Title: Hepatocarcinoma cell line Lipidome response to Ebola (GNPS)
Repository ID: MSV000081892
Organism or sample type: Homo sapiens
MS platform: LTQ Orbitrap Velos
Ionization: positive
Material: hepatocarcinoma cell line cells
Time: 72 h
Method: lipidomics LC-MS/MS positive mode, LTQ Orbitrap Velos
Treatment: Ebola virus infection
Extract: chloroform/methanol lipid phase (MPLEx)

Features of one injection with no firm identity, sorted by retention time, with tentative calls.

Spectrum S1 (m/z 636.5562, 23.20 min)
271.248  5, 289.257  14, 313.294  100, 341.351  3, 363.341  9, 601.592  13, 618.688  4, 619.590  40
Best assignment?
Ion formula probably C39H74NO5+. Some main peaks are unassigned, so the spectrum may be mixed.

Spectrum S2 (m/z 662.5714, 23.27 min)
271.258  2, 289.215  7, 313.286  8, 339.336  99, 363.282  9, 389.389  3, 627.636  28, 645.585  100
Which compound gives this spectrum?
Ion formula probably C41H76NO5+. A better scan would help confirm this. Some main peaks are unassigned, so the spectrum may be mixed.

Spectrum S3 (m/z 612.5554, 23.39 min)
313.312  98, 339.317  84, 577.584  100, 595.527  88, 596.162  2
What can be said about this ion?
Ion formula probably C37H74NO5+. A better scan would help confirm this.

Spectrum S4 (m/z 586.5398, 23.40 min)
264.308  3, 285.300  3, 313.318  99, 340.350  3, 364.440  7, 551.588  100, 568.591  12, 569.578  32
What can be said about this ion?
Ion formula probably C35H72NO5+. A better scan would help confirm this. Some main peaks are unassigned, so the spectrum may be mixed.

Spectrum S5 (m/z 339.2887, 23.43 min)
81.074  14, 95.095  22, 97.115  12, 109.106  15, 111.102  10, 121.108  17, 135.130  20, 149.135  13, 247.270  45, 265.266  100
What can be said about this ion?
Ion formula probably C21H39O3+. A better scan would help confirm this. Some main peaks are unassigned, so the spectrum may be mixed.

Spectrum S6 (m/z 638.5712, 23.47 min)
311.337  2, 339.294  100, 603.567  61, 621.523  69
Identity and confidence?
Ion formula probably C39H76NO5+. Some main peaks are unassigned, so the spectrum may be mixed.

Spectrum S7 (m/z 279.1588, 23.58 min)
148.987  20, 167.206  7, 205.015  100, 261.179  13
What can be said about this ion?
The ion is C16H23O4+. A better scan would help confirm this. Some main peaks are unassigned, so the spectrum may be mixed.

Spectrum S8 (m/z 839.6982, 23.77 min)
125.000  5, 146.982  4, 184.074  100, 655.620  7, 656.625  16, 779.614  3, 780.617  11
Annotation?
Probably SM 44:3;O2, C49H95N2O6P, as [M+H]+. A better scan would help confirm this. (p = 0.78).
Fragment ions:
- m/z 125.000 C2H6O4P+
- m/z 184.074 C5H15NO4P+
- m/z 655.620 C48H79+

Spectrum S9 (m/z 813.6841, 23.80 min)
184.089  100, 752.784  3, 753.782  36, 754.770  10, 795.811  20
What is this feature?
A weak lead: SM 42:2;O2, C47H93N2O6P, [M+H]+. (p = 0.64)

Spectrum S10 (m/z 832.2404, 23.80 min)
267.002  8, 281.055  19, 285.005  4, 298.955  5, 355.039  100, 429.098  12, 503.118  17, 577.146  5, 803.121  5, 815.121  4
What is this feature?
Reads as siloxane background ion. A better scan would help confirm this. (p = 0.93)

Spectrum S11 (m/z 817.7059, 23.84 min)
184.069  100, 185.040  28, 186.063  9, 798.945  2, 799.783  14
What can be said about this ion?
Ion formula probably C47H96N2O6P+. What was isolated is the M+2 isotope of that ion.

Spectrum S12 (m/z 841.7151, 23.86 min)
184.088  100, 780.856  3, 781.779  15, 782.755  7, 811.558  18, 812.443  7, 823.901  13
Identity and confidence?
Ion formula probably C49H98N2O6P+. (p = 0.64)

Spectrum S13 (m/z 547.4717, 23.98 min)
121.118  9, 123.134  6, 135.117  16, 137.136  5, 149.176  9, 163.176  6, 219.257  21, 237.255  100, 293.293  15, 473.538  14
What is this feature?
Ion formula probably C35H63O4+. A better scan would help confirm this. Some main peaks are unassigned, so the spectrum may be mixed.

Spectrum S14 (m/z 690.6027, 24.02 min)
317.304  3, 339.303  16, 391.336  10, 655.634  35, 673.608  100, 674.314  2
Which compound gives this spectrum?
Ion formula probably C43H80NO5+. Some main peaks are unassigned, so the spectrum may be mixed.

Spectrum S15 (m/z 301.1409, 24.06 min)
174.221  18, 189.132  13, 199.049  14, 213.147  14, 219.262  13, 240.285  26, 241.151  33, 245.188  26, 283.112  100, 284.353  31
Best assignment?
Ion formula probably C16H22NaO4+. A better scan would help confirm this. Some main peaks are unassigned, so the spectrum may be mixed.

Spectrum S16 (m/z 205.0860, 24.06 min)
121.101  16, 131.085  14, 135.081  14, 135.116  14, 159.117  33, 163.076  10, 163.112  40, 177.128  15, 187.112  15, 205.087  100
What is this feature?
The ion is C12H13O3+. A better scan would help confirm this.

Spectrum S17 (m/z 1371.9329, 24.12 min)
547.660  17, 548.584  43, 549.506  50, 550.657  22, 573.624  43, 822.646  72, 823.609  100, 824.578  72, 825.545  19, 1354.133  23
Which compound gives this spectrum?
Ion formula probably C75H137O17P2+. Another ion of the same compound would help confirm this. Some main peaks are unassigned, so the spectrum may be mixed.

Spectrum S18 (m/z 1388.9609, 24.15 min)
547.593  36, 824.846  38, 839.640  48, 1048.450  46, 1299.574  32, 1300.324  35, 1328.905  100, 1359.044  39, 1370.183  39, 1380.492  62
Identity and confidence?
Ion formula probably C75H140NO17P2+. Another ion of the same compound would help confirm this.

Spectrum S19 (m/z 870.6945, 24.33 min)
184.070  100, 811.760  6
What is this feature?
The ion is C50H97NO8P+.

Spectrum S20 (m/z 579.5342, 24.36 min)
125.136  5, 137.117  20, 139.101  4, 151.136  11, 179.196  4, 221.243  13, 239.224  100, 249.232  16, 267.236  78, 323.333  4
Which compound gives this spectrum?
The ion is C37H71O4+. A better scan would help confirm this.

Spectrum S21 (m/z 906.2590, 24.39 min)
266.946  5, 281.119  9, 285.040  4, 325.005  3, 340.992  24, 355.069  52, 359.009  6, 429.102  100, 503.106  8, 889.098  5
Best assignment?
Reads as siloxane background ion. A better scan would help confirm this. (p = 0.93)

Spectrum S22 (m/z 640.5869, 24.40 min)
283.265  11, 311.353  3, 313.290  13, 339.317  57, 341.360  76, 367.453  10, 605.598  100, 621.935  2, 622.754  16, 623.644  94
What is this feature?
The ion is C39H78NO5+. A better scan would help confirm this. Some main peaks are unassigned, so the spectrum may be mixed.

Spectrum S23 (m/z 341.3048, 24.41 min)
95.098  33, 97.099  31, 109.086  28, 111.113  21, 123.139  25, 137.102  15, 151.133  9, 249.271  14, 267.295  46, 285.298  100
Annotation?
The ion is C21H41O3+. A better scan would help confirm this. Some main peaks are unassigned, so the spectrum may be mixed.

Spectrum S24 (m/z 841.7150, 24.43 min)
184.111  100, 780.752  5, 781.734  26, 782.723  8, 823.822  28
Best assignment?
Ion formula probably C49H98N2O6P+. (p = 0.69).
Fragment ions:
- m/z 184.111 C6H19NO3P+

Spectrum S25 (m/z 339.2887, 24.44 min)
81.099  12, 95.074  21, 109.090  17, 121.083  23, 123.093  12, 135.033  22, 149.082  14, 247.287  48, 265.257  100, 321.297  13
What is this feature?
The ion is C21H39O3+. A better scan would help confirm this. Some main peaks are unassigned, so the spectrum may be mixed.

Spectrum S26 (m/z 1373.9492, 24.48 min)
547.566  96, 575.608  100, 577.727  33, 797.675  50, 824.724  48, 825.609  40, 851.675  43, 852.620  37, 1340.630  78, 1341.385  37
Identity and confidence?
Ion formula probably C75H139O17P2+. Another ion of the same compound would help confirm this. Some main peaks are unassigned, so the spectrum may be mixed.

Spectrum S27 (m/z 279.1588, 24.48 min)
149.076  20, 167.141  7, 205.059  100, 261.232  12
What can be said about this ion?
The ion is C16H23O4+. A better scan would help confirm this. Some main peaks are unassigned, so the spectrum may be mixed.

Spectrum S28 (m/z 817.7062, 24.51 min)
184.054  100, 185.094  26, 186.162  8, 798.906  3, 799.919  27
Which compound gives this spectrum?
Ion formula probably C47H96N2O6P+. What was isolated is the M+2 isotope of that ion.

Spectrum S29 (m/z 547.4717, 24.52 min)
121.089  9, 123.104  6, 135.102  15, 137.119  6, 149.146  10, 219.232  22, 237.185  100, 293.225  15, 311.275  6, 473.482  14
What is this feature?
C35H63O4+; most likely C35H64O5 as [M+H-H2O]+. No structure assigned. A better scan would help confirm this. (p = 0.86).
Fragment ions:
- m/z 135.102 C6H15O3+
- m/z 237.185 C15H25O2+

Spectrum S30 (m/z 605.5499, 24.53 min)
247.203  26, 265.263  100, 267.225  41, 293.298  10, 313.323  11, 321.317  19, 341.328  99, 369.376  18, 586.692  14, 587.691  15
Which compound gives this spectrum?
Ion formula probably C39H73O4+. Some main peaks are unassigned, so the spectrum may be mixed.

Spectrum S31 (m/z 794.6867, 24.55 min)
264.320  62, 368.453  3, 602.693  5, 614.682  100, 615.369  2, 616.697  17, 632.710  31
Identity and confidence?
The ion is C48H92NO7+. A better scan would help confirm this.

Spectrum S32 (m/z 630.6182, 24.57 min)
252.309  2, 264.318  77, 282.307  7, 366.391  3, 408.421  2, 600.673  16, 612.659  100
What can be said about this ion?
Reads as inorganic or metal-containing ion. (p = 0.80)

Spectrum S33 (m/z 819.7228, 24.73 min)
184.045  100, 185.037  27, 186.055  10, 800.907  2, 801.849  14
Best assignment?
Ion formula probably C47H98N2O6P+. What was isolated is the M+2 isotope of that ion. (p = 0.50)

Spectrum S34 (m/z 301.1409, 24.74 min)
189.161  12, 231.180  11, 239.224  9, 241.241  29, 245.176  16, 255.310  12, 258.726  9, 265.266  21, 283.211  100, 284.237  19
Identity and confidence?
The ion is C16H22NaO4+. Another ion of the same compound would help confirm this. Some main peaks are unassigned, so the spectrum may be mixed.
